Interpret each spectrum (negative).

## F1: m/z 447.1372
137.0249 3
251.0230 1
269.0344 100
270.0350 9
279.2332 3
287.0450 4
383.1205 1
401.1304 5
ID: Ranked ion formulas (unconfirmed): C19H28ClN2O6S- (92% of fragment height). Retention 347 s. CE 30.

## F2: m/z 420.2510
53.0278 2
58.9028 3
80.9654 38
336.0919 4
374.2459 100 C21H32N3O3- (loss of CH2O2)
375.2500 10
377.3530 3
ID: The ion is C22H34N3O5-. This scan alone may not settle the call. Estimated probability 0.96. Retention 347 s. CE 30.

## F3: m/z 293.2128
96.9605 5
195.1395 28 C12H19O2- (loss of C6H10O)
196.1468 9
220.1477 13 C14H20O2-•
221.1553 36 C14H21O2- (loss of C4H8O)
223.1344 19 C13H19O3- (loss of C5H10)
224.1421 9 C13H20O3-•
236.1059 36
275.2023 30 C18H27O2- (loss of H2O)
293.2140 100 precursor
ID: A weak lead: FA 18:3;O, C18H30O3, [M-H]-. This scan alone may not settle the call. Estimated probability 0.59. Retention 348 s. CE 30.

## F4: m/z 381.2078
58.9212 3
116.9286 4
245.0827 15 C14H13O4-
284.1430 3 C18H20O3-•
297.1153 4
312.1373 25 C19H20O4-•
381.2090 100 precursor
ID: C24H29O4-; most likely C24H30O4 as [M-H]-. No structure assigned. Estimated probability 0.85. Retention 348 s. CE 30.

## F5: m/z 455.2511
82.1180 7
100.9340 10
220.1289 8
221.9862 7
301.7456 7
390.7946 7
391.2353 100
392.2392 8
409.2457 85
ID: Precursor loses CH2O2 to 409.2457, CH2O2 + H2O to 391.2353. The spectrum may be mixed. Retention 348 s. CE 30.

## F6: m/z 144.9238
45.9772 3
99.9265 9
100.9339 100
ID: Reads as inorganic or metal-containing ion. This scan alone may not settle the call. Estimated probability 0.78. Retention 349 s. CE 30.

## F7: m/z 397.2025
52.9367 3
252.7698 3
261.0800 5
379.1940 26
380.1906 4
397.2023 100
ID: C24H29O5-; most likely C24H30O5 as [M-H]-. No structure assigned. Retention 349 s. CE 30.

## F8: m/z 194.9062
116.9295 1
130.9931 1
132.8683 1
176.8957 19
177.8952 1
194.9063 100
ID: Reads as inorganic or metal-containing ion. Estimated probability 0.80. Retention 349 s. CE 30.

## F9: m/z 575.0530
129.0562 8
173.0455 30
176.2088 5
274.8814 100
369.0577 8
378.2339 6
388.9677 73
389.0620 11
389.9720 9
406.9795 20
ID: Reads as inorganic or metal-containing ion. Estimated probability 0.80. The spectrum may be mixed. Retention 350 s. CE 30.

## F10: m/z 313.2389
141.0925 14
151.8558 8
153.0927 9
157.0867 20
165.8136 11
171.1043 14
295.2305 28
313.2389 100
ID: The ion is C18H33O4-. Retention 350 s. CE 30.

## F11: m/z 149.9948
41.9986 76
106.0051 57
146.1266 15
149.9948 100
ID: Ion formula probably C5N3O3-. Retention 350 s. CE 30.

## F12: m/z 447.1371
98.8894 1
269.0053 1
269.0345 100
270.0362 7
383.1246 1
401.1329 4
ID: Ranked ion formulas (unconfirmed): C25H20FN2O5- (87% of fragment height). Retention 351 s. CE 30.

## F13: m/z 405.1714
69.9212 2
72.0140 2
81.0747 2
321.0778 50 C19H13O5- (loss of C6H12)
322.0811 3
336.1046 2
336.1494 11
337.1366 2
390.1493 23 C24H22O5-•
405.1711 100 precursor
ID: C25H25O5-; most likely C25H26O5 as [M-H]-. No structure assigned. Class: Benzene and substituted derivatives. Estimated probability 0.85. Retention 351 s. CE 30.
Chance of each structure for C25H26O5 [M-H]-: COc1cc(-c2ccc(OCC=C(C)C)c(O)c2)c(C)c(O)c1-c1ccc(O)cc1, p=0.05; COc1cc(-c2ccc(OCC=C(C)C)c(O)c2)c(OC)cc1-c1ccc(O)cc1, p=0.05; 4''-Deoxyterprenin, COc1cc(-c2ccccc2)c(OC)c(O)c1-c1ccc(OCC=C(C)C)c(O)c1, p=0.04; 4''-Deoxyisoterprenin, COc1cc(-c2ccccc2)c(OC)c(O)c1-c1ccc(O)c(OCC=C(C)C)c1, p=0.04; COc1cc(-c2ccc(OCC=C(C)C)cc2)c(OC)c(O)c1-c1ccc(O)cc1, p=0.04; none of these, p=0.78

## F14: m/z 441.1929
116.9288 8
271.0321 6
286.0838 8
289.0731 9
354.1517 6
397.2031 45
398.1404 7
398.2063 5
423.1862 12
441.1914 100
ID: Ion formula probably C25H29O7-. Another ion of the same compound would help confirm this. Retention 351 s. CE 30.

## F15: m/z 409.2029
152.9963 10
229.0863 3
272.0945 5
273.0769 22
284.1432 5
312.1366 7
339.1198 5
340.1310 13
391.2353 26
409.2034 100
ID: Ion formula probably C25H29O5-. Retention 352 s. CE 30.

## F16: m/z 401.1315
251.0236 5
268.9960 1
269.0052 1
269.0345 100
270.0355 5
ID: Ranked ion formulas (unconfirmed): C17H26N2O5PS- (93% of fragment height). If right, neutral C17H27N2O5PS, [M-H]-. Assuming C17H26N2O5PS-: main product ions: 269.0345 C10H10N2O5P-, 251.0236 C10H8N2O4P-. Retention 353 s. CE 30.

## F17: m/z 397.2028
245.0828 11 C14H13O4-
246.0862 1
261.0775 2 C14H13O5-
300.1376 1
328.1333 1
339.2006 4
351.3651 1
379.1928 7 C24H27O4- (loss of H2O)
380.1957 1
397.2030 100 precursor
ID: Ion formula probably C24H29O5-. This scan alone may not settle the call. Estimated probability 0.87. Retention 353 s. CE 30.

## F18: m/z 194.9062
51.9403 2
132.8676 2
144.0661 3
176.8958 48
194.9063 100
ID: Reads as inorganic or metal-containing ion. Estimated probability 0.65. Retention 353 s. CE 30.

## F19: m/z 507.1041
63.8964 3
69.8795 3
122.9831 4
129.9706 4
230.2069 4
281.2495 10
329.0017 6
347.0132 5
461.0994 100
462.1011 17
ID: Ranked ion formulas (unconfirmed): C29H17ClFN4O2- (66% of fragment height). Precursor loses CH2O2 to 461.0994. Retention 353 s. CE 30.

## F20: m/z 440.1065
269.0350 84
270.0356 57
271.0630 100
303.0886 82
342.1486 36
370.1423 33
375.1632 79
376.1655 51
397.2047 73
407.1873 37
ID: Ranked ion formulas (unconfirmed): C19H23ClN3O5S- (53% of fragment height). Retention 354 s. CE 30.

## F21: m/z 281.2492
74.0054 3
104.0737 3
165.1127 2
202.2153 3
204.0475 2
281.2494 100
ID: Ion formula probably C18H33O2-. Possibly formed in the source. Retention 354 s. CE 30.

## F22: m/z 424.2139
218.0617 3
245.0814 5
284.1429 9
289.0733 5
297.1156 6
312.1374 49 C19H20O4-•
339.2003 11
356.1299 4
381.2083 100 C24H29O4- (loss of HNCO)
424.2161 50 precursor
ID: Ion formula probably C25H30NO5-. Estimated probability 0.51. Retention 354 s. CE 30.

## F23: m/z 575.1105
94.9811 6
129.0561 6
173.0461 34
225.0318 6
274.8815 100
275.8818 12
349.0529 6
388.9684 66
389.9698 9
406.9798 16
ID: Reads as inorganic or metal-containing ion. Estimated probability 0.80. The spectrum may be mixed. Retention 355 s. CE 30.

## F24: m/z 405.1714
226.9886 3
271.0341 2
272.0352 3
321.0780 46 C19H13O5- (loss of C6H12)
321.1244 5
322.0808 3
336.1482 17
337.1347 3
390.1484 21 C24H22O5-•
405.1710 100 precursor
ID: C25H25O5-; most likely C25H26O5 as [M-H]-. No structure assigned. Estimated probability 0.87. Retention 355 s. CE 30.
Chance of each structure for C25H26O5 [M-H]-: COc1cc(-c2ccc(OCC=C(C)C)c(O)c2)c(C)c(O)c1-c1ccc(O)cc1, p=0.05; COc1cc(-c2ccc(OCC=C(C)C)c(O)c2)c(OC)cc1-c1ccc(O)cc1, p=0.05; 4''-Deoxyterprenin, COc1cc(-c2ccccc2)c(OC)c(O)c1-c1ccc(OCC=C(C)C)c(O)c1, p=0.04; 4''-Deoxyisoterprenin, COc1cc(-c2ccccc2)c(OC)c(O)c1-c1ccc(O)c(OCC=C(C)C)c1, p=0.04; COc1cc(-c2ccc(OCC=C(C)C)cc2)c(OC)c(O)c1-c1ccc(O)cc1, p=0.04; none of these, p=0.78

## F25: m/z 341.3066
111.0335 3
283.2652 100 C18H35O2- (loss of C3H6O)
283.3041 6
284.2697 5
341.3093 6 precursor
ID: C21H41O3-; most likely C21H42O3 as [M-H]-. No structure assigned. Estimated probability 0.81. Retention 356 s. CE 30.
Chance of each structure for C21H42O3 [M-H]-: Propylene glycol monostearate, CCCCCCCCCCCCCCCCCC(=O)OCC(C)O, p=0.41; none of these, p=0.59

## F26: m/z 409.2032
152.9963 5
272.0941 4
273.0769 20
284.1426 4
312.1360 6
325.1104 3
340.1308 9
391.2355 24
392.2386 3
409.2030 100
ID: Ion formula probably C25H29O5-. Retention 356 s. CE 30.

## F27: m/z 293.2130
71.0143 4 C3H3O2-
116.0661 5
220.1474 13 C14H20O2-•
221.1552 36 C14H21O2- (loss of C4H8O)
236.1058 40
293.2135 100 precursor
ID: C18H29O3-; most likely C18H30O3 as [M-H]-. No structure assigned. Estimated probability 0.97. Retention 357 s. CE 30.

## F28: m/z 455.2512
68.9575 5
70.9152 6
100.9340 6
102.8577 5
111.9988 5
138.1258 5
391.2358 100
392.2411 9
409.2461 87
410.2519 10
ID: Ranked ion formulas (unconfirmed): C20H39O11- (58% of fragment height). Assuming C20H39O11-: main product ions: 409.2461 C19H37O9-, 391.2358 C19H35O8-. Precursor loses CH2O2 to 409.2461, CH2O2 + H2O to 391.2358. Retention 357 s. CE 30.

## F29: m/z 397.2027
245.0826 14 C14H13O4-
246.0864 1
261.0771 2 C14H13O5-
300.1364 1
328.1316 1
339.2005 2
351.3660 1
354.1475 1
379.1921 5 C24H27O4- (loss of H2O)
397.2031 100 precursor
ID: Ion formula probably C24H29O5-. This scan alone may not settle the call. Estimated probability 0.87. Retention 357 s. CE 30.

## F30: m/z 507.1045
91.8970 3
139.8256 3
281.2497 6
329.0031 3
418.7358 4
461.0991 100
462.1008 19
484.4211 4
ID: Precursor loses CH2O2 to 461.0991. Retention 358 s. CE 30.

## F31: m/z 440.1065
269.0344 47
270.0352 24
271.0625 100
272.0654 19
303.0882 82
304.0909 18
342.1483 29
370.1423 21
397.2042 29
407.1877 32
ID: Ranked ion formulas (unconfirmed): C19H23ClN3O5S- (64% of fragment height). Retention 358 s. CE 30.

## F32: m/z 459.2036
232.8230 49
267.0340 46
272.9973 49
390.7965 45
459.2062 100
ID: Ion formula probably C25H31O8-. Some main peaks are unassigned, so the spectrum may be mixed. Retention 359 s. CE 30.

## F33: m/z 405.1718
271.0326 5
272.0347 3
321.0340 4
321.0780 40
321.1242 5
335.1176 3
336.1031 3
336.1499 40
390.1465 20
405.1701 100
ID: C25H25O5-; most likely C25H26O5 as [M-H]-. No structure assigned. Retention 360 s. CE 30.

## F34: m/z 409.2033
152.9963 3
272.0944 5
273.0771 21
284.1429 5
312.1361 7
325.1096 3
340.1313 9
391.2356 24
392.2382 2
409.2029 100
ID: Ion formula probably C25H29O5-. Retention 361 s. CE 30.

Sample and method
Instrument: Thermo Orbitrap Exploris 120
Study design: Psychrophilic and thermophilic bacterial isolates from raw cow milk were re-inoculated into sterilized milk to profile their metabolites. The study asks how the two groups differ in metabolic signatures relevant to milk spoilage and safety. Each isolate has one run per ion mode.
Sample: material: sterilized milk culture; strain: isolate CR2; treatment: thermophilic isolate inoculated, 55 C for 48 hours; group: thermophile; method: negative ion mode
Dataset: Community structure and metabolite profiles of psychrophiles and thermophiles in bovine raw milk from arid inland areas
